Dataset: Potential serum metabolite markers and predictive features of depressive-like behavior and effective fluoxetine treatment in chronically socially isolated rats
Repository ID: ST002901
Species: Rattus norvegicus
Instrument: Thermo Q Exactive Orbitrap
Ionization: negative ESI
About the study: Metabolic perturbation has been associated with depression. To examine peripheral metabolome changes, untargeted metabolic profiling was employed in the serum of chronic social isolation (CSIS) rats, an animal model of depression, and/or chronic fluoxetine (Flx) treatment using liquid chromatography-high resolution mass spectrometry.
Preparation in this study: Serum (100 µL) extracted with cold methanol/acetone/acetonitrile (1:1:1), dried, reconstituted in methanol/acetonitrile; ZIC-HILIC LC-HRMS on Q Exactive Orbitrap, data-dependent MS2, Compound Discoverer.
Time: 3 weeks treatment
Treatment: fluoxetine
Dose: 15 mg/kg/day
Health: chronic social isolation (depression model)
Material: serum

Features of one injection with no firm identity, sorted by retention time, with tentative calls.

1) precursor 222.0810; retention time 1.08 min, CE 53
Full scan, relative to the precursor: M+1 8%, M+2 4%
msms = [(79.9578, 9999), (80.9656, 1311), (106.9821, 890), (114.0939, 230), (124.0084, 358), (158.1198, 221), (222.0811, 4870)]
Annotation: Reads as inorganic or metal-containing ion.

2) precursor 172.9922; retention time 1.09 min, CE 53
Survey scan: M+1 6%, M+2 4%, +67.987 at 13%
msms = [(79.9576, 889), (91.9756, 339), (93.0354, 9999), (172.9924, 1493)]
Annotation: C6H5O4S-; most likely C6H6O4S as [M-H]-. No structure assigned.
Candidates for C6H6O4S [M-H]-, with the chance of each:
O-phenolsulfonic acid, O=S(=O)(O)c1ccccc1O (0.20)
Phenylsulfate, O=S(=O)(O)Oc1ccccc1 (0.18)
Phenolsulfonic acid, O=S(=O)(O)c1ccc(O)cc1 (0.09)
m-Phenolsulfonic acid, O=S(=O)(O)c1cccc(O)c1 (0.09)
4-oxocyclohexa-1,5-diene-1-sulfonic acid, O=C1C=CC(S(=O)(=O)O)=CC1 (0.08)
none of these (0.36)
Peak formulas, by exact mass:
172.9924 precursor
93.0354 C6H5O- (loss of SO3)

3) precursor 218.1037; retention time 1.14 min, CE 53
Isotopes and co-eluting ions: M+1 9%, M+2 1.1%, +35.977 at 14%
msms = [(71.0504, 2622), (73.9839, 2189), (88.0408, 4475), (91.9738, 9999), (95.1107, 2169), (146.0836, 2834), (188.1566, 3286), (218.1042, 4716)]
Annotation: Tentative composition C9H16NO5-. A better scan would help confirm this.

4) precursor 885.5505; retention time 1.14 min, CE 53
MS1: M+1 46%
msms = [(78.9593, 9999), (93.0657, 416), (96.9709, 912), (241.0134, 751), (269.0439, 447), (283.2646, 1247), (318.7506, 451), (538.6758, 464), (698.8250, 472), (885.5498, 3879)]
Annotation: Probably PI 38:4, C47H83O13P, as [M-H]-.
Peak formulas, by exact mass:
885.5498 precursor
283.2646 C18H35O2-
269.0439 C8H14O8P-
241.0134 C6H10O8P-
78.9593 O3P-

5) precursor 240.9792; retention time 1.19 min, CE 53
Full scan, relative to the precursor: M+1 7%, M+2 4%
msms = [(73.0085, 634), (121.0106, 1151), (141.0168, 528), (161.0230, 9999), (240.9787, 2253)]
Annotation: C7H4F3O4S-; most likely C7H5F3O4S as [M-H]-. No structure assigned. Class: Organic sulfuric acids and derivatives.
Peak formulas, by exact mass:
240.9787 precursor
161.0230 C7H4F3O- (loss of SO3)

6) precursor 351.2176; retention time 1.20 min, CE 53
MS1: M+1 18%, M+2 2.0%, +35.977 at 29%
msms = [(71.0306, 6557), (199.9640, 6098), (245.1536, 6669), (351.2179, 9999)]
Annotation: The ion is C20H31O5-. A better scan would help confirm this.

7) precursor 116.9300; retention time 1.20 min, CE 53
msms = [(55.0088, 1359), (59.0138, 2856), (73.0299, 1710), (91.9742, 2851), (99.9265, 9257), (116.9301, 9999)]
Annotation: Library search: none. Formula: undetermined. The spectrum may be mixed.

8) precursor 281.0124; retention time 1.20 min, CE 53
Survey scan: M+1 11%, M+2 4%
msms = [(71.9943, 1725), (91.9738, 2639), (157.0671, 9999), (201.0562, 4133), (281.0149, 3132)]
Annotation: Tentative composition C12H9O6S-. A better scan would help confirm this.
Peak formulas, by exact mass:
281.0149 precursor
201.0562 C12H9O3- (loss of SO3)
157.0671 C11H9O-

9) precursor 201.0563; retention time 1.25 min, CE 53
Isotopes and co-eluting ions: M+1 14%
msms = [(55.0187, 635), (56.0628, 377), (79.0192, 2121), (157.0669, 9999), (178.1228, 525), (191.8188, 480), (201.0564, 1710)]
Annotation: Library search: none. Formula: undetermined. Precursor loses CO2 to 157.0669.

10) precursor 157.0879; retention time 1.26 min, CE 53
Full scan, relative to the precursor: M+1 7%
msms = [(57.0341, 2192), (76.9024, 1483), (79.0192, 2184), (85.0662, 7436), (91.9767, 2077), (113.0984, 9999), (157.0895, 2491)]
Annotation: Tentative composition C8H13O3-.
Candidates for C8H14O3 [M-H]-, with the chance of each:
3-Oxooctanoic acid, CCCCCC(=O)CC(=O)O (0.09)
3-Oxovalproic acid, CCCC(C(=O)O)C(=O)CC (0.04)
none of these (0.87)
Peak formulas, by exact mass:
113.0984 C7H13O- (loss of CO2)
85.0662 C5H9O- (loss of C3H4O2)
79.0192 C5H3O- (loss of C3H10O2)
57.0341 C3H5O-

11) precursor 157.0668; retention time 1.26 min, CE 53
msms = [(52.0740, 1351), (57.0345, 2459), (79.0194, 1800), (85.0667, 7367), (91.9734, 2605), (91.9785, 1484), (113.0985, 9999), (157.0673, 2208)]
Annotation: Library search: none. Formula: undetermined. The spectrum may be mixed.

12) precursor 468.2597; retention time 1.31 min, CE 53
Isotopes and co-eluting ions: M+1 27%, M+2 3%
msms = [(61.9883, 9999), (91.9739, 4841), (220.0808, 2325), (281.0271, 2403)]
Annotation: Tentative composition C24H38NO8-.

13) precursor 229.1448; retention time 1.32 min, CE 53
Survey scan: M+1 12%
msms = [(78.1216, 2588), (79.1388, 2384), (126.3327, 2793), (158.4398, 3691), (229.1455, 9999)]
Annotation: Tentative composition C12H21O4-. A better scan would help confirm this. Much of the strong signal is not assigned to this ion.

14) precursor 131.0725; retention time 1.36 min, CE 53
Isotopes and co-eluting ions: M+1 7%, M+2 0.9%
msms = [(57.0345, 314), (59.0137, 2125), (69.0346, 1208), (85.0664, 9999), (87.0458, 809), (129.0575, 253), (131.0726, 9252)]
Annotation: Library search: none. Formula: undetermined. Precursor loses CH2O2 to 85.0664.

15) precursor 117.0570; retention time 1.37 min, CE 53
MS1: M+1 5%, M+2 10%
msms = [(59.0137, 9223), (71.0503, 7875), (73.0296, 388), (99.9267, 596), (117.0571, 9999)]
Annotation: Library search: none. Formula: undetermined.
